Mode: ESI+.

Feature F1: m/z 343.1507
327.2462	5
311.2249	5
263.2000	5
205.1169	4
183.1022	4
164.0776	16
163.0747	100	C10H11O2+
139.1080	5
106.0347	8
105.0320	40	C7H5O+
[M+H]+ of C20H22O5; a weak lead is Di(propylene glycol) dibenzoate, CC(COCC(C)OC(=O)c1ccccc1)OC(=O)c1ccccc1 or something close to it. This scan alone may not settle the call. tR 5.5 min.
Candidates for C20H22O5 [M+H]+, with the chance of each: 35% Di(propylene glycol) dibenzoate, CC(COCC(C)OC(=O)c1ccccc1)OC(=O)c1ccccc1 | 17% 2-(2-benzoyloxypropoxy)propyl benzoate, CC(COC(=O)c1ccccc1)OCC(C)OC(=O)c1ccccc1 | 7% 3-(3-benzoyloxypropoxy)propyl benzoate, O=C(OCCCOCCCOC(=O)c1ccccc1)c1ccccc1 | 41% something else

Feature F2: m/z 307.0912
307.0928	100	C17H16NaO4+ precursor
292.1985	3
291.1962	19
245.1905	4
179.1063	3
164.0796	3
163.0746	53	C10H11O2+
153.0901	4	C9H13O2+
105.0332	13	C7H5O+
91.0511	3
Ion formula probably C17H16NaO4+. Another ion of the same compound would help confirm this. tR 5.8 min.

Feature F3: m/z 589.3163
572.3126	21
571.3111	52	C29H47O11+ loss of H2O
553.3002	46	C29H45O10+ loss of 2 H2O
415.2318	41	C21H35O8+
402.2200	15
401.2161	100	C20H33O8+
397.2207	17	C21H33O7+
383.2048	42	C20H31O7+
227.1271	49	C12H19O4+
213.1112	21	C11H17O4+
Ion formula probably C29H49O12+. tR 5.0 min.

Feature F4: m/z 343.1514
341.1306	7
300.1714	8
291.1960	7
281.2087	8
164.0766	9
163.0745	100	C10H11O2+
109.1015	8	C8H13+
109.0662	6
106.0379	14
105.0336	41	C7H5O+
[M+H]+ of C20H22O5; best candidate, uncertain: Di(propylene glycol) dibenzoate, CC(COCC(C)OC(=O)c1ccccc1)OC(=O)c1ccccc1. Likely class: Benzene and substituted derivatives. tR 5.5 min.
Candidates for C20H22O5 [M+H]+, with the chance of each: 52% Di(propylene glycol) dibenzoate, CC(COCC(C)OC(=O)c1ccccc1)OC(=O)c1ccccc1 | 8% 2-(2-benzoyloxypropoxy)propyl benzoate, CC(COC(=O)c1ccccc1)OCC(C)OC(=O)c1ccccc1 | 7% 3-(3-benzoyloxypropoxy)propyl benzoate, O=C(OCCCOCCCOC(=O)c1ccccc1)c1ccccc1 | 33% something else

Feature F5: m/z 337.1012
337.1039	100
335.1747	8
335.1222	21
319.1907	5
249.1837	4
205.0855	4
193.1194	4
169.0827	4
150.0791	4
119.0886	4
Ion formula C18H18NaO5+; adduct and structure open. Another ion of the same compound would help confirm this. tR 6.2 min.

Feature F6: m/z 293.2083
293.2104	100	C18H29O3+ precursor
275.1994	17	C18H27O2+ loss of H2O
247.2058	8	C17H27O+ loss of CH2O2
223.1357	9
179.1415	7	C12H19O+
177.1251	7	C12H17O+
151.1115	62	C10H15O+
145.0975	8
141.0889	8	C8H13O2+
133.0998	7	C10H13+
Ion formula probably C18H29O3+. This scan alone may not settle the call. tR 5.6 min.
Candidates for C18H28O3 [M+H]+, with the chance of each: 11% Mueggelone, CCC=CCC1OC1C=CC1CCCCCCCC(=O)O1 | 89% something else

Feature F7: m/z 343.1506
283.1558	5
251.1980	4
183.1102	5
177.1283	4	C12H17O+
164.0788	15
163.0750	100	C10H11O2+
149.0562	7
123.1185	7
106.0361	7
105.0337	42	C7H5O+
Likely Di(propylene glycol) dibenzoate, CC(COCC(C)OC(=O)c1ccccc1)OC(=O)c1ccccc1 or a close isomer (C20H22O5, [M+H]+). tR 5.4 min.
Candidates for C20H22O5 [M+H]+, with the chance of each: 43% Di(propylene glycol) dibenzoate, CC(COCC(C)OC(=O)c1ccccc1)OC(=O)c1ccccc1 | 10% 2-(2-benzoyloxypropoxy)propyl benzoate, CC(COC(=O)c1ccccc1)OCC(C)OC(=O)c1ccccc1 | 7% 3-(3-benzoyloxypropoxy)propyl benzoate, O=C(OCCCOCCCOC(=O)c1ccccc1)c1ccccc1 | 40% something else

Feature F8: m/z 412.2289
395.2040	4
377.1970	11	C21H29O6+ loss of H2O + NH3
273.1684	13	C14H25O5+
201.1115	12	C10H17O4+
195.1026	5
178.0940	14
177.0908	100	C11H13O2+
111.0441	4	C6H7O2+
106.0360	4
105.0335	18	C7H5O+
Ion C21H34NO7+, likely [M+NH4]+ of C21H30O7; structure open. tR 5.3 min.

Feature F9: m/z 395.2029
377.1942	6	C21H29O6+ loss of H2O
274.1740	2
273.1696	13	C14H25O5+
201.1122	13	C10H17O4+
178.0945	12
177.0907	100	C11H13O2+
129.0530	2
123.0443	4
111.0438	2
105.0335	18	C7H5O+
Ion formula probably C21H31O7+. Another ion of the same compound would help confirm this. tR 5.2 min.

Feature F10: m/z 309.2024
293.2052	7
291.1958	10	C18H27O3+ loss of H2O
275.2011	6
273.1838	4
194.1244	17
193.1220	100	C12H17O2+
165.1275	3
125.0955	5	C8H13O+
123.0437	15	C7H7O2+
109.0289	4	C6H5O2+
Tentatively the lipid FA 18:4;O2 (C18H28O4, [M+H]+). This scan alone may not settle the call. tR 5.7 min.

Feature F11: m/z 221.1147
209.0651	4
204.0834	4
197.0146	5
179.0004	6
164.0766	14
163.0747	51	C10H11O2+ loss of C3H6O
157.0535	5
149.0579	4	C9H9O2+ loss of C4H8O
106.0369	19
105.0328	100	C7H5O+
Ion formula probably C13H17O3+. This scan alone may not settle the call. tR 5.3 min.

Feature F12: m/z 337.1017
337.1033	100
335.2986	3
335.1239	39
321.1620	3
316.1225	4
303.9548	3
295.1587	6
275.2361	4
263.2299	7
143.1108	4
Ion formula probably C18H18NaO5+. Another ion of the same compound would help confirm this. tR 6.2 min.

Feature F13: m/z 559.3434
542.3383	16
541.3370	77	C29H49O9+ loss of H2O
415.2318	27	C21H35O8+
397.2221	34	C21H33O7+
373.2457	15
372.2433	27
371.2421	100	C20H35O6+
227.1272	59	C12H19O4+
125.0958	18	C8H13O+
97.1033	10
Ion formula probably C29H51O10+. tR 6.3 min.

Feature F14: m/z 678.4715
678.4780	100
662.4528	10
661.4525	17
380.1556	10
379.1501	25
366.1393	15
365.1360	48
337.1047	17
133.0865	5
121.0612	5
Ion formula probably C35H68NO11+. This scan alone may not settle the call. tR 6.4 min.

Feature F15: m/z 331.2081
279.1946	17
277.2183	14
190.1171	6
189.1108	41	C9H17O4+
181.1169	6
172.1014	7
171.1013	66	C9H15O3+
149.0587	100	C9H9O2+
125.0951	16	C8H13O+
105.0344	24	C7H5O+
Ion formula probably C17H31O6+. This scan alone may not settle the call. tR 4.7 min.

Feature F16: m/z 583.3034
583.3074	100	C28H48NaO11+ precursor
581.3246	9
580.3668	3
395.2045	4
375.2435	4
305.1779	3
303.1239	7
245.1354	3
193.1187	3	C10H18NaO2+
91.0558	3
Ion formula probably C28H48NaO11+. Another ion of the same compound would help confirm this. tR 4.9 min.

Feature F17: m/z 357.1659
337.2726	3
319.2188	3
319.1950	4
298.1702	3
189.1078	5
177.0913	19	C11H13O2+
163.0745	100	C10H11O2+
119.0484	11	C8H7O+
105.0333	24	C7H5O+
99.0466	4
Ion C21H25O5+, likely [M+H]+ of C21H24O5; structure open. tR 6.4 min.

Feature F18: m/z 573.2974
556.2974	4
555.2917	10	C25H48O11P+ loss of H2O
537.2782	11	C25H46O10P+ loss of 2 H2O
393.2388	8	C19H38O6P+
337.1043	10
314.2746	15
313.2733	100	C19H37O3+
243.1576	4
155.0102	5
98.9831	4	H4O4P+
Tentatively the lipid LPI 16:0 (C25H49O12P, [M+H]+). tR 5.9 min.

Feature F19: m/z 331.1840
331.1870	45	C18H28NaO4+ precursor
308.1603	7
289.1510	7
253.2152	6
250.2239	6
189.1228	6	C11H18NaO+
163.0725	7
149.0588	100	C9H9O2+
106.0355	6
105.0336	29	C7H5O+
Ion formula probably C18H28NaO4+. This scan alone may not settle the call. tR 5.8 min.
Candidates for C18H28O4 [M+Na]+, with the chance of each: 20% 2-(2-heptoxyethoxy)ethyl benzoate, CCCCCCCOCCOCCOC(=O)c1ccccc1 | 80% something else

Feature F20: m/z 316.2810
316.2841	100	C18H38NO3+ precursor
299.2756	7
298.2727	30	C18H36NO2+ loss of H2O
281.2664	5
280.2627	26	C18H34NO+ loss of 2 H2O
268.2629	3	C17H34NO+ loss of CH4O2
263.2362	3	C18H31O+ loss of 2 H2O + NH3
171.1013	3	C9H15O3+
149.0598	26
105.0320	7
Ion formula probably C18H38NO3+. tR 4.9 min.

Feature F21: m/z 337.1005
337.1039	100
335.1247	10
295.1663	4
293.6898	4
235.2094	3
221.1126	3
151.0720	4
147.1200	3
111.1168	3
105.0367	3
Ion formula probably C18H18NaO5+. Another ion of the same compound would help confirm this. tR 6.2 min.

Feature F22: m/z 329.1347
293.2083	12
289.1525	9
275.2011	6
257.2065	6
164.0776	24
163.0759	70	C10H11O2+
149.0598	100	C9H9O2+
119.0490	39	C8H7O+
105.0320	38	C7H5O+
91.0527	10	C7H7+
[M+H]+ of C19H20O5; best candidate, uncertain: 2-(2-benzoyloxyethoxy)ethyl 4-methylbenzoate, Cc1ccc(C(=O)OCCOCCOC(=O)c2ccccc2)cc1. Likely class: Benzene and substituted derivatives. tR 5.7 min.
Candidates for C19H20O5 [M+H]+, with the chance of each: 57% 2-(2-benzoyloxyethoxy)ethyl 4-methylbenzoate, Cc1ccc(C(=O)OCCOCCOC(=O)c2ccccc2)cc1 | 43% something else

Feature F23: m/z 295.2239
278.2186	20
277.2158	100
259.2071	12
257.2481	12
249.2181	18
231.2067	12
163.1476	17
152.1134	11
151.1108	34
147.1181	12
Ion formula C16H32NaO3+; adduct and structure open. tR 6.2 min.

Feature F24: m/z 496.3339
496.3375	50
493.3112	9
479.3390	9
477.3242	9
348.6740	7
289.1456	7
185.0778	20
184.0738	100
135.1180	8
124.9994	18	C2H6O4P+
Ion formula C24H51NO7P+; adduct and structure open. This scan alone may not settle the call. tR 5.7 min.

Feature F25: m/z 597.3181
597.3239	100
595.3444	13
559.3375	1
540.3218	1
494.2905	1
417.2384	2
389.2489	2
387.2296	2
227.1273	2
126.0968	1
Ion formula probably C29H50NaO11+. Another ion of the same compound would help confirm this. tR 5.1 min.

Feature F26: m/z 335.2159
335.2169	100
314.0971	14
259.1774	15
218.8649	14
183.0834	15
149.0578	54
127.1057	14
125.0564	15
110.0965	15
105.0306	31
Ion formula probably C18H32NaO4+. Another ion of the same compound would help confirm this. tR 4.7 min.

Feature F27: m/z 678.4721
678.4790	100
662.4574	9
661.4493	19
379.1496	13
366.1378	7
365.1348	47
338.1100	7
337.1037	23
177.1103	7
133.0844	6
Ion formula probably C35H68NO11+. This scan alone may not settle the call. tR 6.4 min.

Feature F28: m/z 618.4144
601.4096	16
600.4058	39	C32H58NO9+ loss of H2O
457.3645	12	C30H49O3+
456.3668	19	C26H50NO5+
439.3553	40	C30H47O2+
438.3571	100	C26H48NO4+
337.1020	15
335.1242	11
321.2426	18	C20H33O3+
138.0919	12	C8H12NO+
Ion formula probably C32H60NO10+. This scan alone may not settle the call. tR 6.2 min.

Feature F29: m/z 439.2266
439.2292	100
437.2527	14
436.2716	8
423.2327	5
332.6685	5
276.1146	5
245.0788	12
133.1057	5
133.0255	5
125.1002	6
Ion formula probably C21H36NaO8+. Another ion of the same compound would help confirm this. tR 4.6 min.

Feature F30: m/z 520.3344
520.3391	100	C26H51NO7P+ precursor
503.3446	3
502.3289	3	C26H49NO6P+ loss of H2O
184.0740	23
166.0616	2	C5H13NO3P+
163.0747	10	C10H11O2+
124.9997	9	C2H6O4P+
117.0913	7	C6H13O2+
105.0323	4	C7H5O+
104.1066	22	C5H14NO+
Tentatively the lipid LPC 18:2 (C26H50NO7P, [M+H]+). tR 5.6 min.

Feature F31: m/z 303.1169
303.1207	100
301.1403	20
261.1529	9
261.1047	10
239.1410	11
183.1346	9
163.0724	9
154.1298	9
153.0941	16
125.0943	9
Ion formula probably C15H20NaO5+. Another ion of the same compound would help confirm this. tR 5.0 min.

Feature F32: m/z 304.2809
304.2837	100	C17H38NO3+ precursor
288.2776	4
287.2785	6
286.2729	56	C17H36NO2+ loss of H2O
269.2644	6
268.2619	35	C17H34NO+ loss of 2 H2O
256.2622	7	C16H34NO+ loss of CH4O2
251.2339	4	C17H31O+ loss of 2 H2O + NH3
238.2637	3
192.1065	3
Ion formula probably C17H38NO3+. tR 4.9 min.

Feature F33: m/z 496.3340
496.3392	100	C24H51NO7P+ precursor
478.3282	6	C24H49NO6P+ loss of H2O
261.1070	3	C8H22O7P+
211.1315	3	C12H19O3+
184.0728	28
125.0565	3
124.9981	9	C2H6O4P+
109.0643	3	C7H9O+
104.1063	20	C5H14NO+
98.9850	3	H4O4P+
Ion formula probably C24H51NO7P+. tR 5.8 min.

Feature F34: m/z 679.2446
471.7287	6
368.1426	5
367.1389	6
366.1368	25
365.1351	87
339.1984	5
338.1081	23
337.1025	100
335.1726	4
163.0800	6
Ion formula probably C35H35N8O5S+. This scan alone may not settle the call. tR 5.9 min.
Candidates for C35H34N8O5S [M+H]+, with the chance of each: 21% [C-]#[N+]C(=Cc1cc2c(s1)-c1ccc(N(C)CCOC(=O)NCc3ccc(COc4nc(N)nc5nc[nH]c45)cc3)cc1C2(C)C)C(=O)OC | 11% COC(=O)C(C#N)=Cc1cc2c(s1)-c1ccc(N(C)CCOC(=O)NCc3ccc(COc4nc(N)nc5nc[nH]c45)cc3)cc1C2(C)C | 68% something else

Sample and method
Organism: Homo sapiens
Mass spectrometer: maXis
Material: skin swab
Data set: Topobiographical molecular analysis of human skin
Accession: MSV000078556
